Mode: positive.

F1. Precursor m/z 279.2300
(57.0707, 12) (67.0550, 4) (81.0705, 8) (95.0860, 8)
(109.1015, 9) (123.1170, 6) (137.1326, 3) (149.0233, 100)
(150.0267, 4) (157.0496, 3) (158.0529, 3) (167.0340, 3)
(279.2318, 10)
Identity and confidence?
Best ion formula, uncertain: C18H31O2+. Some main peaks are unassigned, so the spectrum may be mixed. RT 3254 s.

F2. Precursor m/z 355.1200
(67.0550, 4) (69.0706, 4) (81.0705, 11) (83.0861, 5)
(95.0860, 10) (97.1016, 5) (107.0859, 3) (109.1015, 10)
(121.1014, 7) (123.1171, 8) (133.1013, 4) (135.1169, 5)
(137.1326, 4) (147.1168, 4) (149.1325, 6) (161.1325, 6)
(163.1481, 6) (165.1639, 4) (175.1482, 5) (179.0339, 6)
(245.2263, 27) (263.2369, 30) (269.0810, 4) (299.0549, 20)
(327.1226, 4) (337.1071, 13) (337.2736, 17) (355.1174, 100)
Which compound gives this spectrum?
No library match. No confident formula. Small ions: 165.1639 C12H21+, 163.1481 C12H19+, 161.1325 C12H17+, 149.1325 C11H17+, 147.1168 C11H15+, 137.1326 C10H17+, 135.1169 C10H15+, 133.1013 C10H13+, 123.1171 C9H15+, 121.1014 C9H13+, 109.1015 C8H13+, 107.0859 C8H11+, 97.1016 C7H13+, 95.0860 C7H11+, 83.0861 C6H11+, 81.0705 C6H9+, 69.0706 C5H9+, 67.0550 C5H7+. RT 3243 s.

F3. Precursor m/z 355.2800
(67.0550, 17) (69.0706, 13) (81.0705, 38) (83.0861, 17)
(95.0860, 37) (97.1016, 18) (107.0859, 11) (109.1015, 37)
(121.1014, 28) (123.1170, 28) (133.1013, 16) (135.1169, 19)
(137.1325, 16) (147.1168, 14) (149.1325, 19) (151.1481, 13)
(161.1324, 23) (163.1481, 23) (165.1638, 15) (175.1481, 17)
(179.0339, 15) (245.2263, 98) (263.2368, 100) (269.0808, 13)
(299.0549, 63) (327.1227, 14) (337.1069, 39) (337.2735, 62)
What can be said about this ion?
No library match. No confident formula. Small ions: 151.1481 C11H19+, 149.1325 C11H17+, 147.1168 C11H15+, 137.1325 C10H17+, 135.1169 C10H15+, 133.1013 C10H13+, 123.1170 C9H15+, 121.1014 C9H13+, 109.1015 C8H13+, 107.0859 C8H11+, 97.1016 C7H13+, 95.0860 C7H11+, 83.0861 C6H11+, 81.0705 C6H9+, 69.0706 C5H9+, 67.0550 C5H7+. RT 3244 s.

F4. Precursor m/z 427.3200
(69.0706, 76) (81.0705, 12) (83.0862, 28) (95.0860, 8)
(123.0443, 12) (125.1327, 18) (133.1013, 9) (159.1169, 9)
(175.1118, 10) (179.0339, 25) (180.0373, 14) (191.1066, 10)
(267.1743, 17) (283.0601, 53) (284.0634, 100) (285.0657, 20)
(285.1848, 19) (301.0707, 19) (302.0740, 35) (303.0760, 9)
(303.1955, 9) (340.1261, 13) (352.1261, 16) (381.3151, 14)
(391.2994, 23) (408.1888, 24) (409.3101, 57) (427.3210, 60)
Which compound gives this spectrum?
Best ion formula, uncertain: C28H43O3+. This scan alone may not settle the call. RT 3236 s.

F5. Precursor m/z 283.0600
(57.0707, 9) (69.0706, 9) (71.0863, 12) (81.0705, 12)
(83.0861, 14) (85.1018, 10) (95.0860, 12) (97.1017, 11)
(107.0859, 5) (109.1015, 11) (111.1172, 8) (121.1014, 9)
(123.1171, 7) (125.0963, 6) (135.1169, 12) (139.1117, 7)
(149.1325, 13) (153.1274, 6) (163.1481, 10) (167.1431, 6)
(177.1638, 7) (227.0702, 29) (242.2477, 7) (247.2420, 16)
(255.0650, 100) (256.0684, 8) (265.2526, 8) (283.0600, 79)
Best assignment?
Composition C16H11O5+; not identified further. RT 3247 s.

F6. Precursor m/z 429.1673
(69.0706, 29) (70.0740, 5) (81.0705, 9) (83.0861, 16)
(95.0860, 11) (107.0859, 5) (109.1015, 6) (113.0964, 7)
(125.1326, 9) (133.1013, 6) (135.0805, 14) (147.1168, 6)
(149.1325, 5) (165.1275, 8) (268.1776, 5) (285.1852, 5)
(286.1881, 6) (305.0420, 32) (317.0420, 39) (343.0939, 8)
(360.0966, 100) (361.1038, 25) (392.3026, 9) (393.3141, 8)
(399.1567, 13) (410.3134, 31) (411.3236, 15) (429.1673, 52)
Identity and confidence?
Best ion formula, uncertain: C25H26NaO5+. (p = 0.60). RT 3242 s.
Peak assignments: 69.0706 = C5H9+; 81.0705 = C6H9+; 83.0861 = C6H11+; 95.0860 = C7H11+; 107.0859 = C8H11+; 109.1015 = C8H13+; 113.0964 = C7H13O+; 125.1326 = C9H17+; 133.1013 = C10H13+; 135.0805 = C9H11O+; 147.1168 = C11H15+; 149.1325 = C11H17+; 165.1275 = C11H17O+; 305.0420 = C16H10NaO5+; 317.0420 = C17H10NaO5+; 343.0939 = C20H16NaO4+ loss of C5H10O; 360.0966 = C20H17NaO5+•; 399.1567 = C24H24NaO4+ loss of CH2O; 429.1673 = C25H26NaO5+ (precursor)

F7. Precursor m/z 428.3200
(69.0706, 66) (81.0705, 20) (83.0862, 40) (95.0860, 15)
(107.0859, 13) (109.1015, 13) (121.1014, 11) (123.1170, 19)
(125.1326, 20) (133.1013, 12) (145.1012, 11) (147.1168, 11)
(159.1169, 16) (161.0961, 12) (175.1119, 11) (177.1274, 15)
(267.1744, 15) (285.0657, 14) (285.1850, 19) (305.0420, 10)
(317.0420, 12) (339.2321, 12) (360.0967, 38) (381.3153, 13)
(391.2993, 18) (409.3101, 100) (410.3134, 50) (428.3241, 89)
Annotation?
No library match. No confident formula. Small ions: 159.1169 C12H15+, 147.1168 C11H15+, 145.1012 C11H13+, 133.1013 C10H13+, 125.1326 C9H17+, 123.1170 C9H15+, 121.1014 C9H13+, 109.1015 C8H13+, 107.0859 C8H11+, 95.0860 C7H11+, 83.0862 C6H11+, 81.0705 C6H9+, 69.0706 C5H9+. RT 3251 s.

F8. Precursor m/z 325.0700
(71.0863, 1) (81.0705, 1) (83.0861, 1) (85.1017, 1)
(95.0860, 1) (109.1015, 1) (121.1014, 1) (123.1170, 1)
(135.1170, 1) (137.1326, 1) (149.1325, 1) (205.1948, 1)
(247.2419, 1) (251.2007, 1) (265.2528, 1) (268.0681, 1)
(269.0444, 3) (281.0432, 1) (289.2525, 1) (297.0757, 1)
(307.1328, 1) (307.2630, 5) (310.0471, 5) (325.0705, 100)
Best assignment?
[M+H]+ of C18H12O6; a weak lead is Sterigmatocystin, COc1cc2c(c3oc4cccc(O)c4c(=O)c13)C1C=COC1O2 or something close to it. RT 3257 s.

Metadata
Organism: Aspergillus nidulans
Mass spectrometer: Q Exactive
Preparation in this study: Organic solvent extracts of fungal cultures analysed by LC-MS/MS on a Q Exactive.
Extract: organic solvent extract
Genotype: wild type
Strain: FGSC A4
Data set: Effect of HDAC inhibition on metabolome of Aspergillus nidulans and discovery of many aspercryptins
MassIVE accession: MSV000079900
